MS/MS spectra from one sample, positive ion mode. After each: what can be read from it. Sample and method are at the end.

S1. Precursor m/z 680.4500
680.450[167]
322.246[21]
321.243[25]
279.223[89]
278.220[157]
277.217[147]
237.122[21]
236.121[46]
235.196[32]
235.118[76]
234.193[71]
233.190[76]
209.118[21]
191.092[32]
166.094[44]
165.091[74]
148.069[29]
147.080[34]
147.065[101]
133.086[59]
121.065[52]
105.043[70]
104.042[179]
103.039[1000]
Tentative composition C34H64NO12+. What was isolated is the M+2 isotope of that ion. Confidence 0.59. RT = 907 s

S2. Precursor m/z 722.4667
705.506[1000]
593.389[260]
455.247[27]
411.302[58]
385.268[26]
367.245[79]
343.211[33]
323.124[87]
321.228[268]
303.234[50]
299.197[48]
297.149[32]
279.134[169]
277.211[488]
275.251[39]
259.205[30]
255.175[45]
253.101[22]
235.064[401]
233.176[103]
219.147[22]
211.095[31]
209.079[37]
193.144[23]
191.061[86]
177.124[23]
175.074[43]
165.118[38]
Composition C36H68NO13+; not identified further. A better scan would help confirm this. Much of the strong signal is not assigned to this ion. RT = 885 s

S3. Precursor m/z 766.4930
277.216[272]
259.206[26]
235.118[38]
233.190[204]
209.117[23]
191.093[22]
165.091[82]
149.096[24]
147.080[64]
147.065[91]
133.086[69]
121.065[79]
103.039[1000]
[M+NH4]+ of C38H68O14; a weak lead is CCCCCCCCc1ccc(OCCOCCOCCOCCOCCOCCOCCOCCOCCOCCOCCOCC(=O)O)cc1 or something close to it. Confidence 0.51. RT = 870 s.
Peaks: 103.039 C4H7O3+ | 121.065 C8H9O+ | 133.086 C6H13O3+ | 147.065 C6H11O4+ | 147.080 C10H11O+ | 165.091 C10H13O2+ | 233.190 C16H25O+ | 277.216 C18H29O2+
Candidates for C38H68O14 [M+NH4]+, with the chance of each: CCCCCCCCc1ccc(OCCOCCOCCOCCOCCOCCOCCOCCOCCOCCOCCOCC(=O)O)cc1: 20% | CC(C)(C)CC(C)(C)c1ccc(OCCOCCOCCOCCOCCOCCOCCOCCOCCOCCOCCOCC(=O)O)cc1 (in silico): 13% | none of these: 67%

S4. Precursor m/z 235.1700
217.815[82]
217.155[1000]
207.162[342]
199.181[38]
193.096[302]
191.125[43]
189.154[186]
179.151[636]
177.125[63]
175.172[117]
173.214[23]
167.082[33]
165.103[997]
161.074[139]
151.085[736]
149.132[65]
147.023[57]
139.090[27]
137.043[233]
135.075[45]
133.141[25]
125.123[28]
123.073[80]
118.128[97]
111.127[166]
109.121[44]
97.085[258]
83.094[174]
Composition C15H23O2+; not identified further. A better scan would help confirm this. Much of the strong signal is not assigned to this ion. RT = 809 s

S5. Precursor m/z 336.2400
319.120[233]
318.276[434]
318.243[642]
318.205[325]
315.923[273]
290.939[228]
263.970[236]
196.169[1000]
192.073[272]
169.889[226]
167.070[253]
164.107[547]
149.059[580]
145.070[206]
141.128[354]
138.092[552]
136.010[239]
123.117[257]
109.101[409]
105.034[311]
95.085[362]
Tentative composition C16H34NO6+. This spectrum alone may not be enough to confirm it. RT = 919 s

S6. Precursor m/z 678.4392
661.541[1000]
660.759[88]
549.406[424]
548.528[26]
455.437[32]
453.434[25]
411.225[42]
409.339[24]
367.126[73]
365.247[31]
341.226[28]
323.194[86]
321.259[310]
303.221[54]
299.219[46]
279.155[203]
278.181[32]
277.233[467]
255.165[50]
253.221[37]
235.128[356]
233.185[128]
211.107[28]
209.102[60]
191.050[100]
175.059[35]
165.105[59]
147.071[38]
Composition C34H64NO12+; not identified further. A better scan would help confirm this. Much of the strong signal is not assigned to this ion. RT = 900 s

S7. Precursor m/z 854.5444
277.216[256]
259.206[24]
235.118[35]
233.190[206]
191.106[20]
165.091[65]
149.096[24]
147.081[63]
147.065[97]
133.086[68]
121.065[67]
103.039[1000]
[M+NH4]+ of C42H76O16; a weak lead is CCCCCCCCc1ccc(OCCOCCOCCOCCOCCOCCOCCOCCOCCOCCOCCOCCOCCOCC(=O)O)cc1 or something close to it. Confidence 0.51. RT = 848 s.
Peaks: 103.039 C4H7O3+ | 121.065 C8H9O+ | 133.086 C6H13O3+ | 147.065 C6H11O4+ | 147.081 C10H11O+ | 165.091 C10H13O2+ | 233.190 C16H25O+ | 277.216 C18H29O2+
Candidates for C42H76O16 [M+NH4]+, with the chance of each: CCCCCCCCc1ccc(OCCOCCOCCOCCOCCOCCOCCOCCOCCOCCOCCOCCOCCOCC(=O)O)cc1: 30% | CC(C)(C)CC(C)(C)c1ccc(OCCOCCOCCOCCOCCOCCOCCOCCOCCOCCOCCOCCOCCOCC(=O)O)cc1 (in silico): 12% | none of these: 58%

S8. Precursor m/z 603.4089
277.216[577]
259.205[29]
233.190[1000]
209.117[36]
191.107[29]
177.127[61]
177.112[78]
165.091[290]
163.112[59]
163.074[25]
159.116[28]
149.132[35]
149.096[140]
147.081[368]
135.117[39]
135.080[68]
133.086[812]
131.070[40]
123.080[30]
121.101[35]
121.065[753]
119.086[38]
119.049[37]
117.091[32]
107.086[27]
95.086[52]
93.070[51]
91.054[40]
[M+H]+ of C32H58O10; best candidate, uncertain: Igepal CA, CC(C)(C)CC(C)(C)c1ccc(OCCOCCOCCOCCOCCOCCOCCOCCOCCO)cc1. Likely class: Benzene and substituted derivatives. A better scan would help confirm this. Confidence 0.51. RT = 816 s.
Peaks: 91.054 C7H7+ | 93.070 C7H9+ | 95.086 C7H11+ | 121.065 C8H9O+ | 133.086 C6H13O3+ | 135.080 C9H11O+ | 147.081 C10H11O+ | 149.096 C10H13O+ | 163.112 C11H15O+ | 165.091 C10H13O2+ | 177.112 C8H17O4+ | 177.127 C12H17O+ | 233.190 C16H25O+ | 277.216 C18H29O2+
Candidates for C32H58O10 [M+H]+, with the chance of each: Igepal CA, CC(C)(C)CC(C)(C)c1ccc(OCCOCCOCCOCCOCCOCCOCCOCCOCCO)cc1: 51% | none of these: 49%

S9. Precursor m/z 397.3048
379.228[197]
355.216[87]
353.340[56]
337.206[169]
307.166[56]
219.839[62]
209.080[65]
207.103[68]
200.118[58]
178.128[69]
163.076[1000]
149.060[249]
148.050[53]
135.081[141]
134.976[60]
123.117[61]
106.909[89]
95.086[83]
Small ions: 123.117 C9H15+, 95.086 C7H11+. Formula candidates: C22H41N2O4+ (score 0.09, explains 48%). RT = 901 s

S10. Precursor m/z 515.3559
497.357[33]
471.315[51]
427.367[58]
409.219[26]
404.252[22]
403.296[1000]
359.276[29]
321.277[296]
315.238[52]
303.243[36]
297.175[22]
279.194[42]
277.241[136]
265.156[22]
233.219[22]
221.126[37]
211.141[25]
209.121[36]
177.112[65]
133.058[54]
Composition C28H51O8+; not identified further. A better scan would help confirm this. Much of the strong signal is not assigned to this ion. RT = 844 s

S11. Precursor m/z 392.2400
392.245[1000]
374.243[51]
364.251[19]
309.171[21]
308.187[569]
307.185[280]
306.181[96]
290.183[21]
Formula candidates: C17H34N3O7+ (score 0.12, explains 69%). RT = 850 s

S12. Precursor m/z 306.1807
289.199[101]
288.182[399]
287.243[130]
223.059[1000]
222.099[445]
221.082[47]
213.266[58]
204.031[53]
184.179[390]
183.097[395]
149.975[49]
Tentative composition C16H24N3O3+. A better scan would help confirm this. RT = 850 s

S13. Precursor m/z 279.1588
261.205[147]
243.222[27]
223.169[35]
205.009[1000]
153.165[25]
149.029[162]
Composition C16H23O4+; not identified further. A better scan would help confirm this. Much of the strong signal is not assigned to this ion. RT = 879 s

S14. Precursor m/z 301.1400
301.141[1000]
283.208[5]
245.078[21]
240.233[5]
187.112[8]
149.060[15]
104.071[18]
Tentative composition C16H22NaO4+. Confidence 0.65. RT = 831 s.
Peaks: 149.060 C9H9O2+ | 187.112 C13H15O+ | 245.078 C12H14NaO4+ (loss of C4H8) | 301.141 C16H22NaO4+ (precursor)

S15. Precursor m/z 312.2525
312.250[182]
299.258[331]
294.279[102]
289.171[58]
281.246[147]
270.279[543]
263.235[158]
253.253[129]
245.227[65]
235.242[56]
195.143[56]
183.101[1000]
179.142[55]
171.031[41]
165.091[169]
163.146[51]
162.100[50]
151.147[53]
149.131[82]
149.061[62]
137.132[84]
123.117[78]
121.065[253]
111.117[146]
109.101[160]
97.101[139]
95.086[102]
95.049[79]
Tentative composition C18H34NO3+. A better scan would help confirm this. Confidence 0.71. RT = 915 s.
Peaks: 95.049 C6H7O+ | 95.086 C7H11+ | 97.101 C7H13+ | 109.101 C8H13+ | 111.117 C8H15+ | 121.065 C8H9O+ | 123.117 C9H15+ | 137.132 C10H17+ | 149.061 C9H9O2+ | 149.131 C11H17+ | 151.147 C11H19+ | 165.091 C10H13O2+ | 179.142 C12H19O+ | 183.101 C10H15O3+ | 235.242 C17H31+ (loss of CH3NO3) | 253.253 C17H33O+ (loss of CHNO2)

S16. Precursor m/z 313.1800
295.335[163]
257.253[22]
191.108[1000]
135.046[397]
Tentative composition C20H25O3+. Confidence 0.78. RT = 839 s.
Peaks: 135.046 C8H7O2+ | 191.108 C12H15O2+

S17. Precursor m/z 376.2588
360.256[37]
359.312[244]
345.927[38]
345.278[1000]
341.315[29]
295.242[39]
Tentative composition C21H34N3O3+. A better scan would help confirm this. Much of the strong signal is not assigned to this ion. RT = 907 s

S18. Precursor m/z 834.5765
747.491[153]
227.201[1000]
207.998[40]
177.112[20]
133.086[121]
[M+NH4]+ of C40H80O16; a weak lead is CCCCCCCCCCCC(=O)OCCOCCOCCOCCOCCOCCOCCOCCOCCOCCOCCOCCOCCOCCO or something close to it. Confidence 0.51. RT = 861 s.
Peaks: 133.086 C6H13O3+ | 227.201 C14H27O2+
Candidates for C40H80O16 [M+NH4]+, with the chance of each: CCCCCCCCCCCC(=O)OCCOCCOCCOCCOCCOCCOCCOCCOCCOCCOCCOCCOCCOCCO: 32% | none of these: 68%

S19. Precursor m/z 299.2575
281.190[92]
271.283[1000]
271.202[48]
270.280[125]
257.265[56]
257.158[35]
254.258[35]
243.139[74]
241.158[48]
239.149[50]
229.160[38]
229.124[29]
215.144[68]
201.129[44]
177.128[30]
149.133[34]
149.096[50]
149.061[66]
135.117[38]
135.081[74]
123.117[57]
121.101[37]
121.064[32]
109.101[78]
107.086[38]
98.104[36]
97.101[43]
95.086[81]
Tentative composition C18H35O3+. A better scan would help confirm this. RT = 896 s

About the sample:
Species: Homo sapiens
MS platform: LTQ Orbitrap Velos
Preparation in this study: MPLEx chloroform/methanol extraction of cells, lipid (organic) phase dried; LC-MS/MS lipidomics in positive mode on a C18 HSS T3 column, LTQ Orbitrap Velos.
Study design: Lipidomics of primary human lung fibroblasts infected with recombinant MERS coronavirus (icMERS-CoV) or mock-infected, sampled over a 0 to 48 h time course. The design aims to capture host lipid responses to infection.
Material: primary lung fibroblasts
Method: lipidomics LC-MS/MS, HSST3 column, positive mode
Treatment: icMERS-CoV infection
Time: 12 h
Project: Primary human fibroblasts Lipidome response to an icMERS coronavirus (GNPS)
